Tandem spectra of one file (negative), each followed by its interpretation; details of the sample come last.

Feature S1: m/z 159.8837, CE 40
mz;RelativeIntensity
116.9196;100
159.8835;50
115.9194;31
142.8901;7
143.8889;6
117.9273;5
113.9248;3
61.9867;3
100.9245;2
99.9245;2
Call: Likely inorganic or metal-containing ion. (p = 0.80) The spectrum may be mixed. RT 844 s.

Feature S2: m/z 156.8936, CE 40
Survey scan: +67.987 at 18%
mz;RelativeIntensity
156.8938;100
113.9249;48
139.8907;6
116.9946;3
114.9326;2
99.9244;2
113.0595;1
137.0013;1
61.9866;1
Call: Likely inorganic or metal-containing ion. (p = 0.80). RT 846 s.

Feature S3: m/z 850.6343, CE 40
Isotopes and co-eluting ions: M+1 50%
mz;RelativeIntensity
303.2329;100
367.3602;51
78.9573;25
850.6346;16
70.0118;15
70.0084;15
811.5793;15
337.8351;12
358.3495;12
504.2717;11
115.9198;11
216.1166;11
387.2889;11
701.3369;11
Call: Probably PE 44:4, C49H90NO8P, as [M-H]-. RT 844 s.

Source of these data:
Organism or sample type: Mus musculus
MS platform: Thermo Q Exactive Plus Orbitrap
Treatment: transverse aortic constriction
Material: heart
Time: 8 weeks post-surgery
Method: negative ion mode, reversed phase C18
Genotype: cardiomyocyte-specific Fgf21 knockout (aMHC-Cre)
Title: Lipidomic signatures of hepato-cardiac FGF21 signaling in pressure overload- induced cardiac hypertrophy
